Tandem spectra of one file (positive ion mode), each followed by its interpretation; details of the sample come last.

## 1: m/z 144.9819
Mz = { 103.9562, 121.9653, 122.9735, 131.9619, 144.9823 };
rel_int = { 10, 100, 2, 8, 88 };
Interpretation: Likely inorganic or metal-containing ion. Estimated probability 0.80. RT 461 s.

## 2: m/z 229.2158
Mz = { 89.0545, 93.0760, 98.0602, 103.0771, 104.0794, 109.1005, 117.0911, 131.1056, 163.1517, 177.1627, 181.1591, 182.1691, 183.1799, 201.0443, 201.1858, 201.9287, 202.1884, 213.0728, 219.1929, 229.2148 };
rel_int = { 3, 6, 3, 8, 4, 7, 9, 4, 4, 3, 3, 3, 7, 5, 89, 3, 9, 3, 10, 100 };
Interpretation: Tentatively Ethyl dodecanoate, CCCCCCCCCCCC(=O)OCC or a related isomer (C14H28O2, [M+H]+). Estimated probability 0.65. RT 462 s.
Assigned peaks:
  m/z 109.1005 C8H13+
  m/z 117.0911 C6H13O2+
  m/z 131.1056 C7H15O2+ (C7H14 lost)
  m/z 201.1858 C12H25O2+ (C2H4 lost)
  m/z 229.2148 C14H29O2+ precursor
Chance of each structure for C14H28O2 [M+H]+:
  Ethyl dodecanoate, CCCCCCCCCCCC(=O)OCC: 0.65
  not listed: 0.35

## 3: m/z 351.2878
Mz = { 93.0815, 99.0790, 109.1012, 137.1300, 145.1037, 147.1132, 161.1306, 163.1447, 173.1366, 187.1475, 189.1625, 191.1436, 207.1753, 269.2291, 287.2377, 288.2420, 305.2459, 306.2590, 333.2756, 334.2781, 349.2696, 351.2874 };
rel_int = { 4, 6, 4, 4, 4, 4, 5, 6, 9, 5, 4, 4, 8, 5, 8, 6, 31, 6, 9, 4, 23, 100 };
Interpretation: Ion formula C22H39O3+; adduct and structure open. RT 463 s.

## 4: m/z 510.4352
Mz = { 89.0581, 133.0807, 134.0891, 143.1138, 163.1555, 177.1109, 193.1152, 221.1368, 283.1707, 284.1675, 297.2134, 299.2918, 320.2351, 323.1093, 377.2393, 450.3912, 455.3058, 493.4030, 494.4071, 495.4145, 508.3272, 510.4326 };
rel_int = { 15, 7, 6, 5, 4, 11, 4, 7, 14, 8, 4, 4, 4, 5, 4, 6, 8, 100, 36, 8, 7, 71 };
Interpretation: Ion formula C27H60NO7+; adduct and structure open. This ion alone may not settle the call. RT 463 s.

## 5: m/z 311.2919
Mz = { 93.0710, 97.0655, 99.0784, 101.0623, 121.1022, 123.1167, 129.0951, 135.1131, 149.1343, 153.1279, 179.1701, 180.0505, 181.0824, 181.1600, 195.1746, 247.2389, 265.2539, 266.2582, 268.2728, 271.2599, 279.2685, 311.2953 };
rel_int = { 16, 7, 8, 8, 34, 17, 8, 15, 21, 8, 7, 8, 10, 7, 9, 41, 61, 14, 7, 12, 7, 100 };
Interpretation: Ion C20H39O2+, likely [M+H]+ of C20H38O2; structure open. Estimated probability 0.75. RT 464 s.
Assigned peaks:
  m/z 93.0710 C7H9+
  m/z 97.0655 C6H9O+
  m/z 121.1022 C9H13+
  m/z 123.1167 C9H15+
  m/z 153.1279 C10H17O+
  m/z 181.1600 C12H21O+
  m/z 195.1746 C13H23O+
  m/z 265.2539 C18H33O+ (C2H6O lost)
  m/z 279.2685 C19H35O+ (CH4O lost)
  m/z 311.2953 C20H39O2+ precursor

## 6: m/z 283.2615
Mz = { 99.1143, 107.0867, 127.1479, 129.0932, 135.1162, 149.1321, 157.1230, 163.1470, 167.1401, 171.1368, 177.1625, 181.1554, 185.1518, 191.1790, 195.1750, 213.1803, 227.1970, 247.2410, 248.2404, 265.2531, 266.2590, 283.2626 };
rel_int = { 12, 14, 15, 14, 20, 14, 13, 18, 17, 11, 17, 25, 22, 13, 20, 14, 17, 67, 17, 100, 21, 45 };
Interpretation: Best ion formula, uncertain: C18H35O2+. Estimated probability 0.80. RT 465 s.
Assigned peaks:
  m/z 107.0867 C8H11+
  m/z 127.1479 C9H19+
  m/z 135.1162 C10H15+
  m/z 149.1321 C11H17+
  m/z 157.1230 C9H17O2+
  m/z 171.1368 C10H19O2+
  m/z 195.1750 C13H23O+ (C5H12O lost)
  m/z 247.2410 C18H31+ (2 H2O lost)
  m/z 265.2531 C18H33O+ (H2O lost)
  m/z 283.2626 C18H35O2+ precursor

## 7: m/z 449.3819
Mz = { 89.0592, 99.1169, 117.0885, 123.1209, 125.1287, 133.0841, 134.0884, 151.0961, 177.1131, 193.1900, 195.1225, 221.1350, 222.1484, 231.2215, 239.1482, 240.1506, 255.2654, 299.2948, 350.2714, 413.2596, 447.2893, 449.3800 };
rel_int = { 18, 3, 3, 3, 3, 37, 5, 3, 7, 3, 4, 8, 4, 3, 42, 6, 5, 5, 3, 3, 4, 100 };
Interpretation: Ion C25H53O6+, likely [M+H]+ of C25H52O6; structure open. This scan alone may not settle the call. Estimated probability 0.89. RT 465 s.
Assigned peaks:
  m/z 99.1169 C7H15+
  m/z 151.0961 C6H15O4+
  m/z 195.1225 C8H19O5+
  m/z 239.1482 C10H23O6+
  m/z 299.2948 C19H39O2+
  m/z 449.3800 C25H53O6+ precursor
Chance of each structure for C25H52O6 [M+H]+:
  CCCCCCCCCCCCCCCOCCOCCOCCOCCOCCO: 0.32
  CCCCCCCCOCCOCCOCCOCCOCCOCCCCCCC: 0.05
  CCCCCCCCCCOCCOCCOCCOCCOCCOCCCCC: 0.05
  not listed: 0.58

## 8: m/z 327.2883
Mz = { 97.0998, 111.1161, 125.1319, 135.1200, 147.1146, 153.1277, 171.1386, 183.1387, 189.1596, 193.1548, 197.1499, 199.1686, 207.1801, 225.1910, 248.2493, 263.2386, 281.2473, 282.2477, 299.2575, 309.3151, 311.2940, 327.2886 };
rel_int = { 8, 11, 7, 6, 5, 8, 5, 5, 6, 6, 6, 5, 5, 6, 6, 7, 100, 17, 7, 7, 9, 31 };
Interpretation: Ion C20H39O3+, likely [M+H]+ of C20H38O3; structure open. This scan alone may not settle the call. Estimated probability 0.72. RT 466 s.
Assigned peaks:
  m/z 111.1161 C8H15+
  m/z 125.1319 C9H17+
  m/z 153.1277 C10H17O+
  m/z 171.1386 C10H19O2+
  m/z 183.1387 C11H19O2+
  m/z 199.1686 C12H23O2+
  m/z 263.2386 C18H31O+ (C2H8O2 lost)
  m/z 281.2473 C18H33O2+ (C2H6O lost)
  m/z 299.2575 C18H35O3+ (C2H4 lost)
  m/z 327.2886 C20H39O3+ precursor

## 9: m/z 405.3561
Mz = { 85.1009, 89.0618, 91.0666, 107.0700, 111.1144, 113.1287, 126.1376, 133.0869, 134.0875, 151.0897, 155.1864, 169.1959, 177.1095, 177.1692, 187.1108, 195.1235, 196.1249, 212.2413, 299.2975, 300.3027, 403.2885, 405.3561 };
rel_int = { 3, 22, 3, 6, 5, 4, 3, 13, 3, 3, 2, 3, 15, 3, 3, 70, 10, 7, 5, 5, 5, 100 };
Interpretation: Ion C23H49O5+, likely [M+H]+ of C23H48O5; structure open. This scan alone may not settle the call. Estimated probability 0.82. RT 466 s.
Assigned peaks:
  m/z 85.1009 C6H13+
  m/z 107.0700 C4H11O3+
  m/z 195.1235 C8H19O5+
  m/z 405.3561 C23H49O5+ precursor
Chance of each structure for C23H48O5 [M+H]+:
  2-[2-[2-(2-pentadecoxyethoxy)ethoxy]ethoxy]ethanol, CCCCCCCCCCCCCCCOCCOCCOCCOCCO: 0.30
  1-[2-[2-[2-(2-heptoxyethoxy)ethoxy]ethoxy]ethoxy]octane, CCCCCCCCOCCOCCOCCOCCOCCCCCCC: 0.04
  1-[2-[2-[2-(2-pentoxyethoxy)ethoxy]ethoxy]ethoxy]decane, CCCCCCCCCCOCCOCCOCCOCCOCCCCC: 0.03
  2-[2-[2-(4-tridecoxybutoxy)ethoxy]ethoxy]ethanol, CCCCCCCCCCCCCOCCCCOCCOCCOCCO: 0.03
  2-[2-[2-(2-pentadecan-8-yloxyethoxy)ethoxy]ethoxy]ethanol, CCCCCCCC(CCCCCCC)OCCOCCOCCOCCO: 0.03
  not listed: 0.57

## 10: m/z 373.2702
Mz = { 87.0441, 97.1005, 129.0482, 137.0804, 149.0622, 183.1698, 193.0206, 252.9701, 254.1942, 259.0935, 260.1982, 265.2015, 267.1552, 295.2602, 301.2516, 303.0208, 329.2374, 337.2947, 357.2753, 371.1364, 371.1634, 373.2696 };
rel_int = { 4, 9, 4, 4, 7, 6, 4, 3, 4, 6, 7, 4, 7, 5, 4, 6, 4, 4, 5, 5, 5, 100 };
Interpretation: Best ion formula, uncertain: C22H38NaO3+. This ion alone may not settle the call. RT 466 s.

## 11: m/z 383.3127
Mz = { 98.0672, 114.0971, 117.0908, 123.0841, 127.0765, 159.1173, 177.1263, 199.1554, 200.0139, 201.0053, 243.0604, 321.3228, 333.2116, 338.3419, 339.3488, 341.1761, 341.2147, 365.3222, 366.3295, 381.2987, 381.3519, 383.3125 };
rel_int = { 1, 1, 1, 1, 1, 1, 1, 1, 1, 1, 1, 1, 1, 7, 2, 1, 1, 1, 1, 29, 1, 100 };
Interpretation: Best ion formula, uncertain: C23H43O4+. This scan alone may not settle the call. RT 467 s.

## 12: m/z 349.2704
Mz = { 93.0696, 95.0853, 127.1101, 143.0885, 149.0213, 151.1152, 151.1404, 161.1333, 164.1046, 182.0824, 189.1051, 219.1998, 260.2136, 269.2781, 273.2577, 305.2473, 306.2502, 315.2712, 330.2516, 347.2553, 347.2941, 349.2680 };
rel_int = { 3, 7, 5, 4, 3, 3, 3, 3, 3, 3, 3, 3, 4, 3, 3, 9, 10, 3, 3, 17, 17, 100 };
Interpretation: Fragments with one fitting formula: 161.1333 C12H17+, 95.0853 C7H11+, 93.0696 C7H9+. No confident formula. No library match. RT 467 s.

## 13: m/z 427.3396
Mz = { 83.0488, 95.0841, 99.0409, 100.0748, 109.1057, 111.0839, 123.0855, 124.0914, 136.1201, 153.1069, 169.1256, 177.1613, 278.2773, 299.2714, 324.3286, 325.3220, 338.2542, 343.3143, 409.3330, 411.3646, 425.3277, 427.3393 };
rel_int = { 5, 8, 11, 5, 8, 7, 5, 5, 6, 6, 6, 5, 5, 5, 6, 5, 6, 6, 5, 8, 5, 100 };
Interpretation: Best ion formula, uncertain: C23H48NaO5+. This ion alone may not settle the call. RT 468 s.

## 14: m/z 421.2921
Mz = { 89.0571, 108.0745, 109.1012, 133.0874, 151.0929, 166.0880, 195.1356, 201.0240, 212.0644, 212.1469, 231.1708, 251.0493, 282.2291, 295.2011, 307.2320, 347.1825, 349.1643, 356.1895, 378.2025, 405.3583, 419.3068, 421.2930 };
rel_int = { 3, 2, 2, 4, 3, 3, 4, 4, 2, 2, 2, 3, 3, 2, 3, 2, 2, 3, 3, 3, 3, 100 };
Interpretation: Ion formula C23H42NaO5+; adduct and structure open. This ion alone may not settle the call. RT 468 s.

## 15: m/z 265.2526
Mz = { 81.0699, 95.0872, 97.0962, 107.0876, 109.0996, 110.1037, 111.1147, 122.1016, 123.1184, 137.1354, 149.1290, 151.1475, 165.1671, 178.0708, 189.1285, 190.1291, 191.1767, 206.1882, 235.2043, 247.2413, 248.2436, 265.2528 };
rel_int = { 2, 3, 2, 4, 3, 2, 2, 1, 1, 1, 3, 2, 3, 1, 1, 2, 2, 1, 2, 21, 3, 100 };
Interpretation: Ion formula C18H33O+; adduct and structure open. May be an in-source fragment. RT 468 s.

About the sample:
Species: Homo sapiens
Mass spectrometer: maXis
Preparation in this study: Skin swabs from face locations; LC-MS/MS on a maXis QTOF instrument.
Treatment: Colgate facial cleanser
Time: day 14, 84 hours after use
Material: facial skin swab
Data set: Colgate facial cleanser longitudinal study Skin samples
Keywords: Facial cleanser, skin, temporal
Accession: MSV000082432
